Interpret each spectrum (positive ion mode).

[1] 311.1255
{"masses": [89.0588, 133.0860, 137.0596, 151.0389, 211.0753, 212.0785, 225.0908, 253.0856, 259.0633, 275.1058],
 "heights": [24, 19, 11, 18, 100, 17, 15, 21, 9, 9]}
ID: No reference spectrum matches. No formula scored well. Low-mass fragments fit 133.0860 C6H13O3+. Often a marker: 133.0860 (polyethylene glycol unit); isomers are possible. It comes off at 2.0 min.

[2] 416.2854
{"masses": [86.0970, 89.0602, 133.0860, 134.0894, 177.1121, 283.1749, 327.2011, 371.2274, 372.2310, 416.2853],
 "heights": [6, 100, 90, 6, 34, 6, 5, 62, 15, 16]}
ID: C18H42NO9+; most likely C18H38O9 as [M+NH4]+. No structure assigned. Class: Organooxygen compounds. It comes off at 2.0 min.
Peaks:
- m/z 89.0602 C4H9O2+
- m/z 133.0860 C6H13O3+
- m/z 177.1121 C8H17O4+
- m/z 283.1749 C12H27O7+
- m/z 327.2011 C14H31O8+
- m/z 371.2274 C16H35O9+
- m/z 416.2853 C18H42NO9+ (precursor)
Chance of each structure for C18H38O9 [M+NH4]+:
- 3,6,9,12,15,18,21,24-octaoxahexacosan-1-ol, CCOCCOCCOCCOCCOCCOCCOCCOCCO, p=41%
- something else, p=59%

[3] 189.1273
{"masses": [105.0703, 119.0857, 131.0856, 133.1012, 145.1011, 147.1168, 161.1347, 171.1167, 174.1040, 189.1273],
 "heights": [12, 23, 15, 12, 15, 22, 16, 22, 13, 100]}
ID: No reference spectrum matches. No formula scored well. Precursor loses H2O to 171.1167, C2H2O to 147.1168. Low-mass fragments fit 171.1167 C13H15+, 147.1168 C11H15+, 145.1011 C11H13+, 133.1012 C10H13+, 131.0856 C10H11+, 119.0857 C9H11+, 105.0703 C8H9+. It comes off at 2.0 min.

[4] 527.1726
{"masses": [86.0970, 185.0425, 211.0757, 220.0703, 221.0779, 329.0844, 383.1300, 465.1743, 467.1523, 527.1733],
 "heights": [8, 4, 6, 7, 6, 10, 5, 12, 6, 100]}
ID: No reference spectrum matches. No formula scored well. Precursor loses C2H4O2 to 467.1523. Low-mass fragments fit 86.0970 C5H12N+. It comes off at 2.0 min.

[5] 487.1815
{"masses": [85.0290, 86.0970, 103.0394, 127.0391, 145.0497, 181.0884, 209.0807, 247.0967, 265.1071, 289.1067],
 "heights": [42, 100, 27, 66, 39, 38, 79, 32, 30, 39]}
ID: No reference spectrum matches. No formula scored well. Low-mass fragments fit 127.0391 C6H7O3+, 103.0394 C4H7O3+, 86.0970 C5H12N+, 85.0290 C4H5O2+. It comes off at 2.0 min.

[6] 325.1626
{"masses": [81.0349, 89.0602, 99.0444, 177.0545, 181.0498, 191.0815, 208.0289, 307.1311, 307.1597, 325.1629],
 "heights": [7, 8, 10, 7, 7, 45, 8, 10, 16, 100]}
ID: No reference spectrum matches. No formula scored well. Low-mass fragments fit 99.0444 C5H7O2+, 89.0602 C4H9O2+. Often a marker: 89.0602 (polyethylene glycol unit); isomers are possible. It comes off at 2.1 min.

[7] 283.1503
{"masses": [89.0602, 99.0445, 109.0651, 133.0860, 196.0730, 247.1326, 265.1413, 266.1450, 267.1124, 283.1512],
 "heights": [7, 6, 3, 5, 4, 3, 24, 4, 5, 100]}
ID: Best ion formula, uncertain: C13H24NaO5+. This scan alone may not settle the call. It comes off at 2.1 min.
Peaks:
- m/z 89.0602 C4H9O2+
- m/z 99.0445 C5H7O2+
- m/z 109.0651 C7H9O+
- m/z 133.0860 C6H13O3+
- m/z 265.1413 C13H22NaO4+
- m/z 283.1512 C13H24NaO5+ (precursor)

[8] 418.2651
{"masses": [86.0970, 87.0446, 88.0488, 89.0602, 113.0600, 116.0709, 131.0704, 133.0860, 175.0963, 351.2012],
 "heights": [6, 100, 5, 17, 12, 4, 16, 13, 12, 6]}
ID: [M+NH4]+ of C17H36O10; a weak lead is COC(O)COCCOCCOCCOCCOCCOCCOCCO or something close to it. It comes off at 2.1 min.
Peaks:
- m/z 87.0446 C4H7O2+
- m/z 89.0602 C4H9O2+
- m/z 113.0600 C6H9O2+
- m/z 131.0704 C6H11O3+
- m/z 133.0860 C6H13O3+
- m/z 175.0963 C8H15O4+
- m/z 351.2012 C16H31O8+
Chance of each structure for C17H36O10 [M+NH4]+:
- COC(O)COCCOCCOCCOCCOCCOCCOCCO, p=17%
- something else, p=83%

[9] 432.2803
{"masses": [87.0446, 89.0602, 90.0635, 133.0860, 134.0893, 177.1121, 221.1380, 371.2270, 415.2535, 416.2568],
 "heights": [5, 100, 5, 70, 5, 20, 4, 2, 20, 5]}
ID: [M+NH4]+ of C18H38O10, probably Nonaethylene glycol, OCCOCCOCCOCCOCCOCCOCCOCCOCCO. Class: Organooxygen compounds. It comes off at 2.2 min.
Peaks:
- m/z 87.0446 C4H7O2+
- m/z 89.0602 C4H9O2+ (*CCOCCO)
- m/z 133.0860 C6H13O3+ (*CCOCCOCCO)
- m/z 177.1121 C8H17O4+ (*CCOCCOCCOCCO)
- m/z 415.2535 C18H39O10+
Chance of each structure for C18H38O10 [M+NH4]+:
- Nonaethylene glycol, OCCOCCOCCOCCOCCOCCOCCOCCOCCO, p=88%
- something else, p=12%

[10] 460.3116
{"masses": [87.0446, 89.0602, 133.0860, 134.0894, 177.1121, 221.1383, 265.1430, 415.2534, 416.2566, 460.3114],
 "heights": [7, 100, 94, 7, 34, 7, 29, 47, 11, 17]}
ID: [M+NH4]+ of C20H42O10; best candidate, uncertain: PEG-10EO, CCOCCOCCOCCOCCOCCOCCOCCOCCOCCO. Class: Organooxygen compounds. It comes off at 2.2 min.
Peaks:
- m/z 87.0446 C4H7O2+
- m/z 89.0602 C4H9O2+
- m/z 133.0860 C6H13O3+
- m/z 177.1121 C8H17O4+
- m/z 221.1383 C10H21O5+
- m/z 415.2534 C18H39O10+
- m/z 460.3114 C20H46NO10+ (precursor)
Chance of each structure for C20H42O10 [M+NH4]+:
- PEG-10EO, CCOCCOCCOCCOCCOCCOCCOCCOCCOCCO, p=53%
- something else, p=47%

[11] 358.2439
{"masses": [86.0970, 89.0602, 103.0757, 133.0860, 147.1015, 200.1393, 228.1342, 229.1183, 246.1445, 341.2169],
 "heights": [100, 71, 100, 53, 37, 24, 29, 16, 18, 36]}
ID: Best ion formula, uncertain: C15H36NO8+. It comes off at 2.2 min.
Peaks:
- m/z 89.0602 C4H9O2+
- m/z 103.0757 C5H11O2+
- m/z 133.0860 C6H13O3+
- m/z 147.1015 C7H15O3+
- m/z 341.2169 C15H33O8+

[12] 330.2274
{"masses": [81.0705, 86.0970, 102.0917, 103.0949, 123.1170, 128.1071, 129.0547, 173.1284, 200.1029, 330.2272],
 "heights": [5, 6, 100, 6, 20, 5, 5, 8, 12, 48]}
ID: C17H32NO5+; most likely C17H31NO5 as [M+H]+. No structure assigned. Class: Fatty Acyls. It comes off at 2.2 min.
Peaks:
- m/z 81.0705 C6H9+
- m/z 86.0970 C5H12N+
- m/z 102.0917 C5H12NO+
- m/z 123.1170 C9H15+
- m/z 128.1071 C7H14NO+
- m/z 129.0547 C6H9O3+
- m/z 330.2272 C17H32NO5+ (precursor)
Chance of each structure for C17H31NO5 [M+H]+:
- CCOC(=O)CCC(=O)OC1CC(C)(C)N(CCO)C(C)(C)C1 (in silico), p=20%
- CCOC(=O)CCC(=O)OC(C)N1C(C)(C)CC(O)CC1(C)C, p=3%
- something else, p=77%

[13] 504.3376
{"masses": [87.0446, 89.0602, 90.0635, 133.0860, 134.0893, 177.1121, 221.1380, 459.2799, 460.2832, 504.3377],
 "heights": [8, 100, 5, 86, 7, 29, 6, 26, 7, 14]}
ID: [M+NH4]+ of C22H46O11; best candidate, uncertain: CCOCCOCCOCCOCCOCCOCCOCCOCCOCCOCCO. Class: Organooxygen compounds. It comes off at 2.3 min.
Peaks:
- m/z 87.0446 C4H7O2+
- m/z 89.0602 C4H9O2+
- m/z 133.0860 C6H13O3+
- m/z 177.1121 C8H17O4+
- m/z 221.1380 C10H21O5+
- m/z 459.2799 C20H43O11+
- m/z 504.3377 C22H50NO11+ (precursor)
Chance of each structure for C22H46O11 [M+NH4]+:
- CCOCCOCCOCCOCCOCCOCCOCCOCCOCCOCCO, p=63%
- OCCOCCOCCOCCOCCCCOCCOCCOCCOCCOCCO, p=3%
- something else, p=34%

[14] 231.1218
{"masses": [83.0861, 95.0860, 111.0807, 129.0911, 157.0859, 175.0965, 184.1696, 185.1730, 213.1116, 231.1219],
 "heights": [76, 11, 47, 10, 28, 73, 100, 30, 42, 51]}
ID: C11H19O5+; most likely C11H18O5 as [M+H]+. No structure assigned. It comes off at 2.3 min.
Peaks:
- m/z 83.0861 C6H11+
- m/z 95.0860 C7H11+
- m/z 111.0807 C7H11O+
- m/z 129.0911 C7H13O2+
- m/z 157.0859 C8H13O3+
- m/z 175.0965 C8H15O4+
- m/z 213.1116 C11H17O4+
- m/z 231.1219 C11H19O5+ (precursor)
Chance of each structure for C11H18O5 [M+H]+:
- 8-(oxiran-2-ylmethoxy)-8-oxooctanoic acid, O=C(O)CCCCCCC(=O)OCC1CO1, p=23%
- something else, p=77%

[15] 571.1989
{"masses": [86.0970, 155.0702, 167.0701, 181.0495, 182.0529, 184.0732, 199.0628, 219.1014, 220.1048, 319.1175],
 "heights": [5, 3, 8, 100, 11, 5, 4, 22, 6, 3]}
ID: C26H35O14+; most likely C26H34O14 as [M+H]+. No structure assigned. It comes off at 2.3 min.
Peaks:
- m/z 167.0701 C9H11O3+
- m/z 181.0495 C9H9O4+
- m/z 219.1014 C13H15O3+

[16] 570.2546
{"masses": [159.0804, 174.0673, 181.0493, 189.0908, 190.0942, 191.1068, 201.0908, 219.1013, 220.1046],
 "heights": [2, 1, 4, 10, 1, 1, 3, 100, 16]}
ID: [M+NH4]+ of C27H36O12; a weak lead is 5'-Methoxyisolariciresinol 3alpha-O-beta-glucopyranoside, COc1cc2c(cc1O)C(c1cc(OC)c(O)c(OC)c1)C(COC1OC(CO)C(O)C(O)C1O)C(CO)C2 or something close to it. Class: Lignan glycosides. It comes off at 2.4 min.
Peaks:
- m/z 181.0493 C9H9O4+
- m/z 189.0908 C12H13O2+
- m/z 219.1013 C13H15O3+
Chance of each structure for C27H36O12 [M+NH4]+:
- 5'-Methoxyisolariciresinol 3alpha-O-beta-glucopyranoside, COc1cc2c(cc1O)C(c1cc(OC)c(O)c(OC)c1)C(COC1OC(CO)C(O)C(O)C1O)C(CO)C2, p=18%
- Lyoniside, COc1cc(C2c3c(cc(OC)c(O)c3OC)CC(CO)C2COC2OCC(O)C(O)C2O)cc(OC)c1O, p=13%
- something else, p=69%

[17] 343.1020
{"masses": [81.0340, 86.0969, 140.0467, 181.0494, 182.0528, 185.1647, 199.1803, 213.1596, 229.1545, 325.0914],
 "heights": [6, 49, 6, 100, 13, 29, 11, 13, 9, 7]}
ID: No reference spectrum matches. No formula scored well. Precursor loses C6H10O5 to 181.0494. Low-mass fragments fit 86.0969 C5H12N+, 81.0340 C5H5O+. Often a marker: 86.0969 (leucine or isoleucine immonium); isomers are possible. It comes off at 2.4 min.

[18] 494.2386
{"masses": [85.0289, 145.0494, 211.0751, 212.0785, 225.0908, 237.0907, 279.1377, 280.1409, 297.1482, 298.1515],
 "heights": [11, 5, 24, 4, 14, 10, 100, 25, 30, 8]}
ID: C25H36NO9+; most likely C25H32O9 as [M+NH4]+. No structure assigned. It comes off at 2.4 min.

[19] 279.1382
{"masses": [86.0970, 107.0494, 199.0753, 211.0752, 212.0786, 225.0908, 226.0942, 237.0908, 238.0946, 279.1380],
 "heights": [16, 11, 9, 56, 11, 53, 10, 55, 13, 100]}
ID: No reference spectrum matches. Ranked ion formulas (unconfirmed): C11H23N2O4S+ (85% of fragment height). Precursor loses C3H6 to 237.0908, C5H8 to 211.0752. Low-mass fragments fit 107.0494 C7H7O+, 86.0970 C5H12N+. Often a marker: 86.0970 (leucine or isoleucine immonium); isomers are possible. It comes off at 2.4 min.

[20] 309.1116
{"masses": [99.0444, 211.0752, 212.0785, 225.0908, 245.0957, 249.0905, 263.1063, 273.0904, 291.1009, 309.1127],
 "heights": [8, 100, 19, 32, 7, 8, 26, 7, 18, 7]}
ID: Best ion formula, uncertain: C19H17O4+. It comes off at 2.4 min.
Peaks:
- m/z 99.0444 C5H7O2+
- m/z 211.0752 C14H11O2+
- m/z 225.0908 C15H13O2+
- m/z 245.0957 C18H13O+
- m/z 249.0905 C17H13O2+
- m/z 263.1063 C18H15O2+
- m/z 273.0904 C19H13O2+
- m/z 291.1009 C19H15O3+
- m/z 309.1127 C19H17O4+ (precursor)
Chance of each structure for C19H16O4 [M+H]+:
- O=C1C=Cc2ccc(O)c(c2)-c2cc(ccc2O)CCC(=O)C1 (in silico), p=7%
- O=C1C=CC(=O)Cc2ccc(O)c(c2)-c2cc(ccc2O)CC1 (in silico), p=4%
- something else, p=89%

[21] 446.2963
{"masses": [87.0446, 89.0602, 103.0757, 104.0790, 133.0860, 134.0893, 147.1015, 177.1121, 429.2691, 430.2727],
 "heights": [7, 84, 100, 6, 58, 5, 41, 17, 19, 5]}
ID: [M+NH4]+ of C19H40O10, probably nonaethylene glycol monomethyl ether, COCCOCCOCCOCCOCCOCCOCCOCCOCCO. Class: Organooxygen compounds. It comes off at 2.4 min.
Peaks:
- m/z 87.0446 C4H7O2+
- m/z 89.0602 C4H9O2+
- m/z 103.0757 C5H11O2+ (*CCOCCOC)
- m/z 133.0860 C6H13O3+
- m/z 147.1015 C7H15O3+ (*CCOCCOCCOC)
- m/z 177.1121 C8H17O4+
- m/z 429.2691 C19H41O10+
Chance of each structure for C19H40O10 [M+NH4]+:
- nonaethylene glycol monomethyl ether, COCCOCCOCCOCCOCCOCCOCCOCCOCCO, p=73%
- something else, p=27%

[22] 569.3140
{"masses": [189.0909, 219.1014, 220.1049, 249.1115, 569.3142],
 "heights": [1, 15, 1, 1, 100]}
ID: [M+Na]+ of C24H50O13, probably dodecaethylene glycol, OCCOCCOCCOCCOCCOCCOCCOCCOCCOCCOCCOCCO. Class: Organooxygen compounds. This ion alone may not settle the call. It comes off at 2.4 min.
Peaks:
- m/z 189.0909 C12H13O2+
- m/z 219.1014 C13H15O3+
- m/z 249.1115 C14H17O4+
- m/z 569.3142 C24H50NaO13+ (precursor)

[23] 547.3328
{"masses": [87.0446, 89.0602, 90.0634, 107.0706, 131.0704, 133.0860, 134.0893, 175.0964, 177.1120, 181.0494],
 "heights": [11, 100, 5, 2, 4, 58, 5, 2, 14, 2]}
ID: [M+H]+ of C24H50O13, probably dodecaethylene glycol, OCCOCCOCCOCCOCCOCCOCCOCCOCCOCCOCCOCCO. Class: Organooxygen compounds. It comes off at 2.4 min.
Peaks:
- m/z 87.0446 C4H7O2+
- m/z 89.0602 C4H9O2+ (*CCOCCO)
- m/z 133.0860 C6H13O3+ (*CCOCCOCCO)
- m/z 177.1120 C8H17O4+ (*CCOCCOCCOCCO)
Chance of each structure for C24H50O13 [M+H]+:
- dodecaethylene glycol, OCCOCCOCCOCCOCCOCCOCCOCCOCCOCCOCCOCCO, p=84%
- something else, p=16%

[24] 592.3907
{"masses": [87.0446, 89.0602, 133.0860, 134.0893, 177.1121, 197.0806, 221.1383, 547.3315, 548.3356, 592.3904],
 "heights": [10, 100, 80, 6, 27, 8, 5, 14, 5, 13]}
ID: C26H58NO13+; most likely C26H54O13 as [M+NH4]+. No structure assigned. Class: Organooxygen compounds. It comes off at 2.4 min.
Peaks:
- m/z 87.0446 C4H7O2+
- m/z 89.0602 C4H9O2+
- m/z 133.0860 C6H13O3+
- m/z 177.1121 C8H17O4+
- m/z 197.0806 C10H13O4+
- m/z 221.1383 C10H21O5+
- m/z 547.3315 C24H51O13+
- m/z 592.3904 C26H58NO13+ (precursor)
Chance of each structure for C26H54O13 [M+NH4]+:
- CCOCCOCCOCCOCCOCCOCCOCCOCCOCCOCCOCCOCCO, p=43%
- OCCOCCOCCOCCOCCOCCCCOCCOCCOCCOCCOCCOCCO, p=5%
- something else, p=52%

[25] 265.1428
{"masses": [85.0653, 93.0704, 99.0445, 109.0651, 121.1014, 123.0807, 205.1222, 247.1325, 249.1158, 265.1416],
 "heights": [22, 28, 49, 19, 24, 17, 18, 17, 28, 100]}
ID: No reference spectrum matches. No formula scored well. Precursor loses H2O to 247.1325, C2H4O2 to 205.1222. Low-mass fragments fit 123.0807 C8H11O+, 121.1014 C9H13+, 109.0651 C7H9O+, 99.0445 C5H7O2+, 93.0704 C7H9+, 85.0653 C5H9O+. It comes off at 2.4 min.

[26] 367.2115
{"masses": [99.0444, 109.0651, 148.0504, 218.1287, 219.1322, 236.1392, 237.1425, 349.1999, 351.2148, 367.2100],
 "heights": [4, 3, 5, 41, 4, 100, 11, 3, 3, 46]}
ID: Best ion formula, uncertain: C20H31O6+. This scan alone may not settle the call. It comes off at 2.5 min.

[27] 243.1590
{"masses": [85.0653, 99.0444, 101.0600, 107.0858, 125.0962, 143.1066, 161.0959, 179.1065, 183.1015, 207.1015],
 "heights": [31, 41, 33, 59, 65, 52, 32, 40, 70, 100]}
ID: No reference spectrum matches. No formula scored well. Low-mass fragments fit 143.1066 C8H15O2+, 125.0962 C8H13O+, 107.0858 C8H11+, 101.0600 C5H9O2+, 99.0444 C5H7O2+, 85.0653 C5H9O+. It comes off at 2.5 min.

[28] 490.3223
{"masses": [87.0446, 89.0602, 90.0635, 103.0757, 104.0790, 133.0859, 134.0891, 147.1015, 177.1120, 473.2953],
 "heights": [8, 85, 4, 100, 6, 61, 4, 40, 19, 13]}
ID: [M+NH4]+ of C21H44O11, probably COCCOCCOCCOCCOCCOCCOCCOCCOCCOCCO. Class: Organooxygen compounds. It comes off at 2.5 min.
Peaks:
- m/z 87.0446 C4H7O2+
- m/z 89.0602 C4H9O2+
- m/z 103.0757 C5H11O2+ (*CCOCCOC)
- m/z 133.0859 C6H13O3+
- m/z 147.1015 C7H15O3+ (*CCOCCOCCOC)
- m/z 177.1120 C8H17O4+
- m/z 473.2953 C21H45O11+
Chance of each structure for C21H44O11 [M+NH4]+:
- COCCOCCOCCOCCOCCOCCOCCOCCOCCOCCO, p=75%
- something else, p=25%

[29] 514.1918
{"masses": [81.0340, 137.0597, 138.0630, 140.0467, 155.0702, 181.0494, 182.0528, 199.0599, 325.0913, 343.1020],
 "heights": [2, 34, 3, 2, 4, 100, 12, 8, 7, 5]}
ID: [M+NH4]+ of C23H28O12; a weak lead is COc1cc(CO)ccc1OC1OC(COC(=O)c2cc(OC)c(O)c(OC)c2)C(O)C(O)C1O or something close to it. Class: Tannins. It comes off at 2.5 min.
Peaks:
- m/z 137.0597 C8H9O2+
- m/z 181.0494 C9H9O4+
- m/z 199.0599 C9H11O5+
- m/z 325.0913 C15H17O8+
- m/z 343.1020 C15H19O9+
Chance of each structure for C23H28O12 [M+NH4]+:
- COc1cc(CO)ccc1OC1OC(COC(=O)c2cc(OC)c(O)c(OC)c2)C(O)C(O)C1O, p=58%
- something else, p=42%

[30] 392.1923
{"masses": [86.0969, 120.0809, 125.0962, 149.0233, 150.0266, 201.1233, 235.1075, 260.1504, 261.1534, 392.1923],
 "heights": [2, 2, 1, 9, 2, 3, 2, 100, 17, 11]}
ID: Reads as magnesium adduct ion (MgC16H33N2O5Cl+). It comes off at 2.6 min.

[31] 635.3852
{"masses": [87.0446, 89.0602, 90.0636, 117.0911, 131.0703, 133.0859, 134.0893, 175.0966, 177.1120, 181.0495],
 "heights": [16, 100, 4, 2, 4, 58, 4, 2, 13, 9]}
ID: [M+H]+ of C28H58O15, probably HO-PEG14-OH, OCCOCCOCCOCCOCCOCCOCCOCCOCCOCCOCCOCCOCCOCCO. Class: Organooxygen compounds. It comes off at 2.6 min.
Peaks:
- m/z 87.0446 C4H7O2+
- m/z 89.0602 C4H9O2+ (*CCOCCO)
- m/z 131.0703 C6H11O3+
- m/z 133.0859 C6H13O3+ (*CCOCCOCCO)
- m/z 177.1120 C8H17O4+ (*CCOCCOCCOCCO)
- m/z 181.0495 C9H9O4+
Chance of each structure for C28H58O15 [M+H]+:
- HO-PEG14-OH, OCCOCCOCCOCCOCCOCCOCCOCCOCCOCCOCCOCCOCCOCCO, p=83%
- something else, p=17%

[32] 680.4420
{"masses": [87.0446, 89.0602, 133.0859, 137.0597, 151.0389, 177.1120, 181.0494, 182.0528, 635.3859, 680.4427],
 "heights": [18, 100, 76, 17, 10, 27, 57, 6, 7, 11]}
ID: [M+NH4]+ of C30H62O15; a weak lead is OCCOCCOCCOCCOCCOCCOCCCCOCCOCCOCCOCCOCCOCCOCCO or something close to it. Class: Organooxygen compounds. It comes off at 2.6 min.
Peaks:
- m/z 87.0446 C4H7O2+
- m/z 89.0602 C4H9O2+
- m/z 133.0859 C6H13O3+
- m/z 137.0597 C8H9O2+
- m/z 151.0389 C8H7O3+
- m/z 177.1120 C8H17O4+
- m/z 181.0494 C9H9O4+
- m/z 635.3859 C28H59O15+
- m/z 680.4427 C30H66NO15+ (precursor)
Chance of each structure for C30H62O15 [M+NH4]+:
- CCOCCOCCOCCOCCOCCOCCOCCOCCOCCOCCOCCOCCOCCOCCO, p=30%
- OCCOCCOCCOCCOCCOCCOCCCCOCCOCCOCCOCCOCCOCCOCCO, p=17%
- something else, p=53%

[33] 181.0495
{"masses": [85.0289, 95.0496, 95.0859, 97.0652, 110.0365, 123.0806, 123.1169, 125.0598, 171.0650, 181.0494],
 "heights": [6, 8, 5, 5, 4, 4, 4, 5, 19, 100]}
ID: Ion formula C9H9O4+; adduct and structure open. Possibly formed in the source. It comes off at 2.6 min.
Peaks:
- m/z 85.0289 C4H5O2+
- m/z 95.0496 C6H7O+
- m/z 97.0652 C6H9O+
- m/z 110.0365 C6H6O2+•
- m/z 125.0598 C7H9O2+
- m/z 181.0494 C9H9O4+ (precursor)

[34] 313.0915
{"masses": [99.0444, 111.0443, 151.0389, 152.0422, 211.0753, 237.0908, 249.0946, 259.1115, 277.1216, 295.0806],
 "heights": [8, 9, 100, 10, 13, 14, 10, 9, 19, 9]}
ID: Best ion formula, uncertain: C14H17O8+. It comes off at 2.6 min.
Peaks:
- m/z 99.0444 C5H7O2+
- m/z 111.0443 C6H7O2+
- m/z 151.0389 C8H7O3+
- m/z 295.0806 C14H15O7+

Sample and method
Listed for the study as a whole: Homo sapiens, environmental samples
Instrument: Orbitrap (Q-Exactive)
Study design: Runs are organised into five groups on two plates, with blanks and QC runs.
Preparation in this study: Swab samples analysed by untargeted LC-MS/MS on a Q-Exactive Orbitrap.
Material: swab
